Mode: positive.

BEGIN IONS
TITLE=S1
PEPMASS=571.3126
125.0966 413 C8H13O+
153.0905 208 C9H13O2+
171.1003 383 C9H15O3+
189.1122 191 C9H17O4+
227.1267 631 C12H19O4+
245.1382 524 C12H21O5+
409.2207 183 C22H33O7+
568.3214 212
568.3487 280
569.3260 999
END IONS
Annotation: Tentative composition C29H47O11+. This ion alone may not settle the call. Eluted at 6.2 min.

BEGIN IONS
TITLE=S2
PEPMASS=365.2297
121.1013 59 C9H13+
133.1006 66 C10H13+
151.1119 67 C10H15O+
193.1219 85 C12H17O2+
211.0944 58 C9H16NaO4+
249.1456 480 C13H22NaO3+
250.1526 84
363.2147 209
363.2482 76
365.2292 999 precursor
END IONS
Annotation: Tentative composition C19H34NaO5+. Eluted at 6.5 min.

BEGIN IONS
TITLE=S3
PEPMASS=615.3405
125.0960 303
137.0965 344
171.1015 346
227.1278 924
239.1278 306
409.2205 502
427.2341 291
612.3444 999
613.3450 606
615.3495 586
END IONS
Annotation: Small ions: 171.1015 C9H15O3+, 137.0965 C9H13O+, 125.0960 C8H13O+. Eluted at 6.5 min.

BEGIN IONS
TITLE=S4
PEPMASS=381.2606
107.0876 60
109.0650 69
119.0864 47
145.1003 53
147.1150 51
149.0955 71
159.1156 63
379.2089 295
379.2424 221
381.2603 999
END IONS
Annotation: Small ions: 145.1003 C11H13+, 109.0650 C7H9O+. Eluted at 6.3 min.

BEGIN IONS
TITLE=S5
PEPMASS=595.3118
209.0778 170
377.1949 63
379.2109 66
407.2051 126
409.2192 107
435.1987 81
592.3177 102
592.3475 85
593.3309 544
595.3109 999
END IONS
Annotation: No confident match or formula. Eluted at 6.2 min.

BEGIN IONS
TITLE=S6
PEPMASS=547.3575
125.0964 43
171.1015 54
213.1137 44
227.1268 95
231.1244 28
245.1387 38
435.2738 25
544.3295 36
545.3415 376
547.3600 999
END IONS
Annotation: Small ions: 171.1015 C9H15O3+, 125.0964 C8H13O+. Tentative formulas, best first: C27H51N2O9+ (84% of fragment height). Eluted at 6.5 min.

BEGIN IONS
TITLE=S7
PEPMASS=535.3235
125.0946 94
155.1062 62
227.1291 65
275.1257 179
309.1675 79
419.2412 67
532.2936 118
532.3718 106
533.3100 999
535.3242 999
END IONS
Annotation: Tentative composition C28H48NaO8+. Eluted at 6.5 min.

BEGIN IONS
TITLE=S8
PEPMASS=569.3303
97.1016 83 C7H13+
125.0962 148 C8H13O+
171.1029 107
227.1273 170 C12H19O4+
245.1378 87 C12H21O5+
381.2249 146
409.2205 188 C20H34NaO7+
566.3734 213
567.3196 354
569.3298 999 precursor
END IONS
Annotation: Ion C28H50NaO10+, likely [M+Na]+ of C28H50O10; structure open. Eluted at 6.2 min.

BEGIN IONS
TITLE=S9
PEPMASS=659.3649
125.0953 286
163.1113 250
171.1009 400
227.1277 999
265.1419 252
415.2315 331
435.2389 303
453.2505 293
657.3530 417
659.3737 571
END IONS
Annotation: Small ions: 163.1113 C11H15O+. Eluted at 6.2 min.

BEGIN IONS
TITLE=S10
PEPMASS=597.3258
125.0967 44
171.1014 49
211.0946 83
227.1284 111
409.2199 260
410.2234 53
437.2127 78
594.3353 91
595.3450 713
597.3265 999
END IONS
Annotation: The ion is C29H50NaO11+. Eluted at 6.3 min.

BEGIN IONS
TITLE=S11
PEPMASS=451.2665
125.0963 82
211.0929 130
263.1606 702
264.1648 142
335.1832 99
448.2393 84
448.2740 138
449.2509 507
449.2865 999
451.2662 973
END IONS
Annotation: Small ions: 125.0963 C8H13O+. Eluted at 6.5 min.

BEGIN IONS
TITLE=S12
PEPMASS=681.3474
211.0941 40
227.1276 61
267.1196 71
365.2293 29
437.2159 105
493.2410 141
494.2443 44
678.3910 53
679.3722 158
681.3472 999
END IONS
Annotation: No annotation. Eluted at 6.4 min.

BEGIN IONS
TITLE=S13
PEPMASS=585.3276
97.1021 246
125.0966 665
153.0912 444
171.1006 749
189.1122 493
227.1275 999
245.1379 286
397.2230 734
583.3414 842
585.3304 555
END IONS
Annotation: Small ions: 153.0912 C9H13O2+, 125.0966 C8H13O+. Eluted at 6.4 min.

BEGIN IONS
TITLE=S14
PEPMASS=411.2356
127.1112 53 C8H15O+
201.1486 258 C11H21O3+
202.1509 40
211.0941 404 C9H16NaO4+
223.1288 37
245.1425 35
267.1207 50 C12H20NaO5+
409.2198 78
409.2510 118
411.2357 999 precursor
END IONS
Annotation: Tentative composition C20H36NaO7+. Eluted at 6.6 min.

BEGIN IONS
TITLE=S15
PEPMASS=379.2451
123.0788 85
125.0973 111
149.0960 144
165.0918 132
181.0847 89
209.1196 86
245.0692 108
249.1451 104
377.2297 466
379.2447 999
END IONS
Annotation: Tentative composition C20H36NaO5+. Eluted at 6.7 min.

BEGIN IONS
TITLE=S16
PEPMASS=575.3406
125.0964 611 C8H13O+
153.0912 191 C9H13O2+
171.1016 845 C9H15O3+
189.1122 407 C9H17O4+
227.1276 999 C12H19O4+
245.1372 382 C12H21O5+
369.2274 309 C20H33O6+
539.3207 183 C29H47O9+ (2 H2O lost)
557.3325 336 C29H49O10+ (H2O lost)
573.3093 383
END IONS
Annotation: Tentative composition C29H51O11+. Eluted at 6.5 min.

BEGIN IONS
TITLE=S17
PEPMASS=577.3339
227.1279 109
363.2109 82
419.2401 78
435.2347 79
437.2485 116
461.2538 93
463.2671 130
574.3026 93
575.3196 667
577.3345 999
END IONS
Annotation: Unassigned. Eluted at 6.1 min.

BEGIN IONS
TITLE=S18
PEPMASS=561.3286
125.0958 730 C8H13O+
157.0856 576 C8H13O3+
171.1009 821 C9H15O3+
189.1118 425 C9H17O4+
213.1118 569 C11H17O4+
227.1275 999 C12H19O4+
245.1378 451 C12H21O5+
355.2117 455 C19H31O6+
373.2231 524 C19H33O7+
559.3218 583
END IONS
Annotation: Tentative composition C28H49O11+. Eluted at 6.1 min.

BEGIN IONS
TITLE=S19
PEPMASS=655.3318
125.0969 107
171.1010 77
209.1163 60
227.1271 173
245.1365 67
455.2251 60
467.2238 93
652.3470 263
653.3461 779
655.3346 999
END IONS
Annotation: Unknown. Eluted at 6.2 min.

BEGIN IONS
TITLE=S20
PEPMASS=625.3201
171.1013 20 C9H15O3+
211.0942 112 C9H16NaO4+
227.1277 49 C12H19O4+
415.2340 22
437.2154 302
438.2188 74
540.0077 30
622.0295 274
623.0320 68
625.3206 999 precursor
END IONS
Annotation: Tentative composition C30H50NaO12+. Eluted at 6.4 min.

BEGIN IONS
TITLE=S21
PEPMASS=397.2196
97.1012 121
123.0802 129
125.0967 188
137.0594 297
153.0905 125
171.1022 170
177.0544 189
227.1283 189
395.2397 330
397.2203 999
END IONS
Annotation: Small ions: 123.0802 C8H11O+, 97.1012 C7H13+. Eluted at 6.4 min.

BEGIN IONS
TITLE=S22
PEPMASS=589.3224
125.0961 323 C8H13O+
157.0855 251 C8H13O3+
171.1014 477 C9H15O3+
189.1120 231 C9H17O4+
213.1120 431 C11H17O4+
227.1275 999 C12H19O4+
383.2066 426 C20H31O7+
397.2218 254 C21H33O7+
401.2169 496 C20H33O8+
415.2324 260 C21H35O8+
END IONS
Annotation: Tentative composition C29H49O12+. Eluted at 6.2 min.

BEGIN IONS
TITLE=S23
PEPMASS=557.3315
125.0963 831 C8H13O+
153.0904 266 C9H13O2+
157.0845 220
171.1008 668 C9H15O3+
189.1127 417 C9H17O4+
227.1273 741 C12H19O4+
245.1378 411 C12H21O5+
275.2014 275
554.3418 250
555.3152 999
END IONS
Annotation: Tentative composition C29H49O10+. This ion alone may not settle the call. Eluted at 6.5 min.

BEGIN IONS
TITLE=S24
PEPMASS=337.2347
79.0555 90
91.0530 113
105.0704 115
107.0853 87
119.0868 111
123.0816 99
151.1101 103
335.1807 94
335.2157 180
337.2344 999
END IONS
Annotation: The ion is C18H34NaO4+. This scan alone may not settle the call. Eluted at 6.4 min.

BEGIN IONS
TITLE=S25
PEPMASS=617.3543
125.0958 439 C8H13O+
171.1015 589 C9H15O3+
227.1272 819 C12H19O4+
241.1434 531 C13H21O4+
337.1044 426
411.2383 619 C22H35O7+
429.2463 580 C22H37O8+
540.0065 999
558.0189 285
615.3500 438
END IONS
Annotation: The ion is C31H53O12+. Eluted at 6.6 min.

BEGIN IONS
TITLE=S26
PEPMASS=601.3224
123.0806 236 C8H11O+
125.0964 309 C8H13O+
153.0914 202 C9H13O2+
171.1018 365 C9H15O3+
189.1120 271 C9H17O4+
227.1277 999 C12H19O4+
397.2218 316 C21H33O7+
413.2172 524 C21H33O8+
583.3129 297 C30H47O11+ (H2O lost)
598.3639 177
END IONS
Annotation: Tentative composition C30H49O12+. Eluted at 6.2 min.

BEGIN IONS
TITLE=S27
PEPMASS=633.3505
125.0959 346 C8H13O+
171.1011 605 C9H15O3+
189.1120 333 C9H17O4+
227.1275 999 C12H19O4+
245.1374 222 C12H21O5+
397.2209 218 C21H33O7+
415.2330 240 C21H35O8+
427.2326 274 C22H35O8+
445.2435 310 C22H37O9+
631.3461 283
END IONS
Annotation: Tentative composition C31H53O13+. Eluted at 6.1 min.

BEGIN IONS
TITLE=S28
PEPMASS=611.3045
197.0785 43 C8H14NaO4+
211.0942 88 C9H16NaO4+
213.1125 23 C11H17O4+
227.1270 43 C12H19O4+
423.1991 234
424.2020 57
437.2155 130
438.2176 28
609.3254 32
611.3044 999 precursor
END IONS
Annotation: Tentative composition C29H48NaO12+. Eluted at 6.2 min.

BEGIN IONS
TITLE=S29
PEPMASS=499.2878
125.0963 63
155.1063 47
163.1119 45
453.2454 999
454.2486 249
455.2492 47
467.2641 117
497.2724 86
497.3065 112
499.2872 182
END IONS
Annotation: Precursor loses C2H6O to 453.2454. Small ions: 125.0963 C8H13O+. Eluted at 6.5 min.

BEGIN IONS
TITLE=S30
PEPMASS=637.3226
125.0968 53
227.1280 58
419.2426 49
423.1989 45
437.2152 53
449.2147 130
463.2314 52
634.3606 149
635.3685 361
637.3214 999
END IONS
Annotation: Unassigned. Eluted at 6.5 min.

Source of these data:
Sample origin: Homo sapiens
Acquired on: maXis
Preparation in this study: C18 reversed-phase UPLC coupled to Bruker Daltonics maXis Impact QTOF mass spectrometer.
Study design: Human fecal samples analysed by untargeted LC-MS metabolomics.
Material: feces
Method: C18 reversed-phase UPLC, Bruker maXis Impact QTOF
Data set: ONR - Human- QTOF
Repository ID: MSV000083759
